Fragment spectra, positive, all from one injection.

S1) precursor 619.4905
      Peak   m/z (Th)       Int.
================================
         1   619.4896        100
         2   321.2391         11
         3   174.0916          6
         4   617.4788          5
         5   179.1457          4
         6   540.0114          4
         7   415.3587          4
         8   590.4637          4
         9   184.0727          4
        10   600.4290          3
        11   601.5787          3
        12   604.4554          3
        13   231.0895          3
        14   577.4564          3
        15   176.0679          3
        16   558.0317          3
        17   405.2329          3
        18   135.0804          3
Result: Low-mass fragments fit 135.0804 C9H11O+. Eluted at 11.6 min.

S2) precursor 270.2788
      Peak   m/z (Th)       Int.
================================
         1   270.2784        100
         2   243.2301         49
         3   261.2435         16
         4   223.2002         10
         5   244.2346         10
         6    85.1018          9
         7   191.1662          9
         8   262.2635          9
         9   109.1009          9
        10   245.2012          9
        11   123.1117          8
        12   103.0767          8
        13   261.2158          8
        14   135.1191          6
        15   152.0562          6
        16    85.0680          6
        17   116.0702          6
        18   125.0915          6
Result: Not annotated. Eluted at 11.7 min.

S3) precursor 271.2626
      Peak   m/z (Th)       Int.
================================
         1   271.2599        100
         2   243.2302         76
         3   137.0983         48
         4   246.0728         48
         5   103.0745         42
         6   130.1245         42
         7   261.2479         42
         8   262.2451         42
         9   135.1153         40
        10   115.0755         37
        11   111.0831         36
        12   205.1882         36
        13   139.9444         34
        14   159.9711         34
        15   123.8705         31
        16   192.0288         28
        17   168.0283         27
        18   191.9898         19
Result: Likely formula C17H34O2 ([M+H]+, ion C17H35O2+). Eluted at 11.7 min.

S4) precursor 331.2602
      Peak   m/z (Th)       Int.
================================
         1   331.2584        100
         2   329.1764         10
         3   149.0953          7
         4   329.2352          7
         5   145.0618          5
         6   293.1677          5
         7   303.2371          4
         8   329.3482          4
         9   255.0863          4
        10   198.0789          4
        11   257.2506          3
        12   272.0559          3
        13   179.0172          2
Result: Composition C20H36NaO2+; not identified further. This ion alone may not settle the call. Eluted at 11.7 min.

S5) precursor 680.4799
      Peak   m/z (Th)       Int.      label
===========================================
         1   663.4518        100 C42H64O4P+ (loss of NH3)
         2   495.2633         61 C30H40O4P+
         3   607.3889         58 C38H56O4P+ (loss of C4H11N)
         4   551.3282         55 C34H48O4P+
         5   439.2037         44 C26H32O4P+
         6   664.4552         43
         7   383.1383         27
         8   496.2676         24
         9   608.3967         24 C38H57O4P+•
        10   327.0769         16 C18H16O4P+
        11   552.3321         14
        12   554.4239         13
        13   536.5023         13
        14   665.4653         12
        15   440.2070         10
        16   384.1445          9
        17   677.5283          8
        18   537.4963          7
Result: [M+NH4]+ of C42H63O4P; probably Tris(2,4-di-tert-butylphenyl)phosphate, CC(C)(C)c1ccc(OP(=O)(Oc2ccc(C(C)(C)C)cc2C(C)(C)C)Oc2ccc(C(C)(C)C)cc2C(C)(C)C)c(C(C)(C)C)c1 or a near isomer. Likely class: Organic phosphoric acids and derivatives. Confidence 0.81. Eluted at 11.7 min.
Candidates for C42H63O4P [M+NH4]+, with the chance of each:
40% Tris(2,4-di-tert-butylphenyl)phosphate, CC(C)(C)c1ccc(OP(=O)(Oc2ccc(C(C)(C)C)cc2C(C)(C)C)Oc2ccc(C(C)(C)C)cc2C(C)(C)C)c(C(C)(C)C)c1
60% other

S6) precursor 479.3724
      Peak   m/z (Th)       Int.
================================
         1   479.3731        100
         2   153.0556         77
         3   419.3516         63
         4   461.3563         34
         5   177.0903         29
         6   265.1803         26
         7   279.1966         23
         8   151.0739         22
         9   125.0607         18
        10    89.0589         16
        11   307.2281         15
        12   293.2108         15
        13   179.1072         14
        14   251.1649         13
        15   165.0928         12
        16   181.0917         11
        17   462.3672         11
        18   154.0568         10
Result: Ion formula probably C29H51O5+. This scan alone may not settle the call. Eluted at 11.8 min.

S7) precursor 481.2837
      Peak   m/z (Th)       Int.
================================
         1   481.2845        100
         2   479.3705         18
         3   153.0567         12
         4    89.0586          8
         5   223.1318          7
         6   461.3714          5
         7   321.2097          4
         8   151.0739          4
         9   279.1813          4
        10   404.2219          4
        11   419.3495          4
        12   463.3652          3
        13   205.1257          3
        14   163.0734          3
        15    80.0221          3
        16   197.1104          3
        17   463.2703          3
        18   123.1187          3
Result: Composition C28H43NaO3P+; not identified further. This ion alone may not settle the call. Eluted at 11.9 min.

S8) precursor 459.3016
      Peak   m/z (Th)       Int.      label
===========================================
         1   347.1768        100 C20H28O3P+
         2   403.2398         99 C24H36O3P+ (loss of C4H8)
         3   459.2994         89 precursor
         4   291.1122         78
         5   235.0516         60 C12H12O3P+
         6   348.1860         22
         7   404.2466         20 C24H37O3P+•
         8   147.1131         14
         9   236.0582         12
        10   415.3783         11
        11   457.2874         11
        12   457.3456         10
        13   127.0747          8
        14   228.1875          8
        15   285.2512          7
        16   125.0573          6
        17   145.0489          6
        18   295.1978          6
Result: Tentatively bis(2,4-ditert-butylphenyl) hydrogen phosphite, CC(C)(C)c1ccc(OP(O)Oc2ccc(C(C)(C)C)cc2C(C)(C)C)c(C(C)(C)C)c1 (C28H43O3P, [M+H]+). Confidence 0.50. Eluted at 11.9 min.
Candidates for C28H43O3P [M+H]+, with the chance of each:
50% bis(2,4-ditert-butylphenyl) hydrogen phosphite, CC(C)(C)c1ccc(OP(O)Oc2ccc(C(C)(C)C)cc2C(C)(C)C)c(C(C)(C)C)c1
3% bis(2,6-ditert-butylphenyl) hydrogen phosphite, CC(C)(C)c1cccc(C(C)(C)C)c1OP(O)Oc1c(C(C)(C)C)cccc1C(C)(C)C
47% other

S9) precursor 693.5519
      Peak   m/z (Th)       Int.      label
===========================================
         1   552.5339        100 C35H70NO3+
         2   693.5535         41 precursor
         3   553.5398         40
         4   550.5181         36 C35H68NO3+
         5   691.5413         16
         6   551.5271         14
         7   326.3067         13
         8   534.5223         12 C35H68NO2+
         9   554.5426          7
        10   308.2898          6
        11   284.2927          5
        12   327.3104          4
        13   355.2737          4
        14   535.5346          3
        15   280.2616          3
        16   184.0721          3
        17   266.2856          3
        18   551.3357          3
Result: Tentatively the lipid PE-Cer 35:0;O3 (C37H77N2O7P, [M+H]+). Confidence 0.96. Eluted at 11.9 min.

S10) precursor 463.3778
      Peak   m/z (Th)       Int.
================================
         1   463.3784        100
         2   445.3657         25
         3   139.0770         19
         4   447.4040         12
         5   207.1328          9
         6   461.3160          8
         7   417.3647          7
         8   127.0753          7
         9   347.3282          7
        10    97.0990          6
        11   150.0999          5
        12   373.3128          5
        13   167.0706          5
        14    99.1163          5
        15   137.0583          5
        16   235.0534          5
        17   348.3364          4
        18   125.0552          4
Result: Likely formula C29H50O4 ([M+H]+, ion C29H51O4+). Eluted at 11.9 min.

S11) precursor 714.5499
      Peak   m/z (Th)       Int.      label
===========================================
         1   262.2528        100 C18H32N+
         2   306.2784         44 C20H36NO+
         3   534.4906         31
         4   577.5166         30 C37H69O4+
         5   696.5408         28 C40H74NO8+ (loss of H2O)
         6   282.2798         20
         7   280.2596         20
         8   263.2586         17
         9   250.2522         14 C17H32N+
        10   535.4897         13
        11   517.4788         11
        12   518.4942         11 C34H64NO2+
        13   578.5193         11
        14   712.9727         11
        15   672.4933         10
        16   313.2759         10
        17   698.5438          9
        18   184.0738          8
Result: Likely the lipid HexCer 34:2;O3 (C40H75NO9, [M+H]+). Confidence 0.76. Eluted at 11.9 min.

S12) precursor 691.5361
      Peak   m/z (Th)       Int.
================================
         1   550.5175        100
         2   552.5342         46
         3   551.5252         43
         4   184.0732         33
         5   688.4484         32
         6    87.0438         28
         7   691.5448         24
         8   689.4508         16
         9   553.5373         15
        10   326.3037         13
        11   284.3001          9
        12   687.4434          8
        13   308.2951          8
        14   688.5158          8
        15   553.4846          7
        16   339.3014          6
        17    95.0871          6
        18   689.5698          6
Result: Neutral losses: C2H8NO4P to 550.5175. Low-mass fragments fit 87.0438 C4H7O2+. Eluted at 12.0 min.

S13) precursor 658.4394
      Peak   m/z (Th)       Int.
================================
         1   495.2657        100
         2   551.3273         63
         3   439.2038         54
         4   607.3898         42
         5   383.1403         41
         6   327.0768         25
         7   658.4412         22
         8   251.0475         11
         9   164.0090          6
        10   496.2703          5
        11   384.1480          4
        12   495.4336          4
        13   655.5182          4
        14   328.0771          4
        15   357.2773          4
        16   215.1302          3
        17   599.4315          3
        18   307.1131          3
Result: Ion formula probably C33H66NNaO8P+. This ion alone may not settle the call. Much of the strong signal is not assigned to this ion. Eluted at 12.0 min.

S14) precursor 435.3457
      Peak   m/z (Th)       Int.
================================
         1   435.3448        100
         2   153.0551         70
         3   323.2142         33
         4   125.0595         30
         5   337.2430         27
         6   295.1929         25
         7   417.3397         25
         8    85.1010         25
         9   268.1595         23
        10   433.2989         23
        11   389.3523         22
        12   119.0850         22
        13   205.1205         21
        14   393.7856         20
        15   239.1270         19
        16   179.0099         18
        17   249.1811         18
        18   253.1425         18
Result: Ion formula probably C27H47O4+. Much of the strong signal is not assigned to this ion. Eluted at 12.0 min.

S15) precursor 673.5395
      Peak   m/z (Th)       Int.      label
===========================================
         1   357.2780        100 C24H37O2+
         2   358.2810         18
         3   355.2606         10
         4    87.0441          9  C4H7O2+
         5   299.2573          8 C18H35O3+
         6   671.4832          8
         7   339.2687          8 C24H35O+
         8   281.2441          7
         9   373.2709          6
        10   215.1788          5  C16H23+
        11   670.4664          5
        12   147.1188          5
        13   261.1833          5
        14   125.0967          5  C8H13O+
        15   221.1498          4
        16   137.1328          4  C10H17+
        17   229.1604          4
        18   655.5362          4
Result: [M+H]+ of C42H72O6; probably CCCCCCCCC=CCCCCCCCC(=O)OC1CCC2(C)C(C1)CC(O)C1C2CC(O)C2(C)C(C(C)CCC(=O)O)CCC12 or a near isomer. Confidence 0.75. Eluted at 12.1 min.

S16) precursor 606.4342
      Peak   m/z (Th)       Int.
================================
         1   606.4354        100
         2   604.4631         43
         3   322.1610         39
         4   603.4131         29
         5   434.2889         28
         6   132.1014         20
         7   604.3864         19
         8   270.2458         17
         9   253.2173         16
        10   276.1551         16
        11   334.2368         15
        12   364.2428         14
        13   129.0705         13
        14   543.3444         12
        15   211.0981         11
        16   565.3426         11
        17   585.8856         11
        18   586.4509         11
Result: Low-mass fragments fit 132.1014 C6H14NO2+. Eluted at 12.1 min.

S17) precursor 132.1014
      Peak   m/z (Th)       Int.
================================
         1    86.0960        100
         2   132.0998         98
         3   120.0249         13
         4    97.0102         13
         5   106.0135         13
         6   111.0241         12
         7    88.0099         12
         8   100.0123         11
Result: Neutral losses: CH2O2 to 86.0960. Low-mass fragments fit 86.0960 C5H12N+. Tentative formulas, best first: C6H14NO2+ (32% of fragment height). Eluted at 12.1 min.

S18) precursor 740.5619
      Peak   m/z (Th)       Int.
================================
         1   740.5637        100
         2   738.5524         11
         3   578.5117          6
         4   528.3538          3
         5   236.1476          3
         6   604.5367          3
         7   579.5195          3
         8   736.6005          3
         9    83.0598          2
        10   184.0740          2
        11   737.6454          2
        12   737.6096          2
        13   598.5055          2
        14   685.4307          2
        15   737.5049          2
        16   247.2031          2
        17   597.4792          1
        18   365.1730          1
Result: Ion formula probably C40H79NNaO9+. This ion alone may not settle the call. Eluted at 12.1 min.

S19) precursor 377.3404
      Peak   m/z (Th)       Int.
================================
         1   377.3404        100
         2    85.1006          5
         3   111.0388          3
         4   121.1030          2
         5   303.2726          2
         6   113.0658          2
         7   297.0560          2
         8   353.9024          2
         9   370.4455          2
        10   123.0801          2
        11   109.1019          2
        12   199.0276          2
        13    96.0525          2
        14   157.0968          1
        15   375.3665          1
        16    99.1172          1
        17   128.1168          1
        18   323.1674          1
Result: Ion formula probably C25H45O2+. This scan alone may not settle the call. Eluted at 12.2 min.

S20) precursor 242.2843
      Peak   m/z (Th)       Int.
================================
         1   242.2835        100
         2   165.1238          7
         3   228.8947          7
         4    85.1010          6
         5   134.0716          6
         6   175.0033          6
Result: Composition C16H36N+; not identified further. Eluted at 12.2 min.

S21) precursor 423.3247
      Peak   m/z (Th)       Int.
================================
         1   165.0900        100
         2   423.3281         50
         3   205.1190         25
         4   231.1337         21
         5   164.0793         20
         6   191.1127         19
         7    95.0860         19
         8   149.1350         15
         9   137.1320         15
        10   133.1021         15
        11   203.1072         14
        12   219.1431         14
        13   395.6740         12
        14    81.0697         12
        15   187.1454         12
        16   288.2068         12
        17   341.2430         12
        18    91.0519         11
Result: Ion formula probably C29H43O2+. Eluted at 12.2 min.

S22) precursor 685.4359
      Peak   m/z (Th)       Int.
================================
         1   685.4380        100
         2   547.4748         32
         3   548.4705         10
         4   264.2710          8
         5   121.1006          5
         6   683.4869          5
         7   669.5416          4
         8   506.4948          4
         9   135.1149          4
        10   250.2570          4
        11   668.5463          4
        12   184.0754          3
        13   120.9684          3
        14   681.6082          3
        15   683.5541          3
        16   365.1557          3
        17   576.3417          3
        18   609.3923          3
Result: Low-mass fragments fit 121.1006 C9H13+. Eluted at 12.2 min.

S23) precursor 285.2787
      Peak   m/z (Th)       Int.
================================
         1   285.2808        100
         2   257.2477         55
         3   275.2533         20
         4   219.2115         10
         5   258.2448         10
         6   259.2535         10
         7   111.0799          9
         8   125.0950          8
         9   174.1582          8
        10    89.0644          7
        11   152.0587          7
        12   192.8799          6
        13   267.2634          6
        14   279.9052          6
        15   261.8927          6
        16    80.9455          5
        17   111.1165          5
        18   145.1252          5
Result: Neutral losses: C2H4 to 257.2477. Low-mass fragments fit 111.1165 C8H15+. Eluted at 12.2 min.

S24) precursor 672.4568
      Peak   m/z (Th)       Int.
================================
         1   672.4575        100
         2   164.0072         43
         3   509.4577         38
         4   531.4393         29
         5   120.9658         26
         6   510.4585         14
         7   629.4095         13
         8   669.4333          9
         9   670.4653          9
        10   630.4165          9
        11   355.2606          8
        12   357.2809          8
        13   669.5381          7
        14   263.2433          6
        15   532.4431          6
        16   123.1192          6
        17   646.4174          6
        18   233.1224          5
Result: Likely the lipid PE 29:0 (C34H68NO8P, [M+Na]+). Eluted at 12.3 min.

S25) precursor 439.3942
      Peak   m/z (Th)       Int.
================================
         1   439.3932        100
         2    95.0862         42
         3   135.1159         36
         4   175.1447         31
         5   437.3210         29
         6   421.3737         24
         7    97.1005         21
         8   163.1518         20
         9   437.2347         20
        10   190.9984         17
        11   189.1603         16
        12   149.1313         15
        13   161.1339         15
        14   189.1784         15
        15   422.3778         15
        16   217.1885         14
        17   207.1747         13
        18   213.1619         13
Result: Low-mass fragments fit 97.1005 C7H13+. Eluted at 12.3 min.

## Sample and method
Organism: Mus musculus
Mass spectrometer: Bruker impact HD (Q-TOF)
Study design: Untargeted metabolomics of maternal and fetal samples from mice at embryonic day 15.5 in a maternal immune stimulation (MIA) pregnancy model.
Sample metadata: time: embryonic day 15.5
Study: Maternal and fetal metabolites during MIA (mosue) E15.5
Keywords: pregnancy, microbiome, fetomaternal, E15.5
Repository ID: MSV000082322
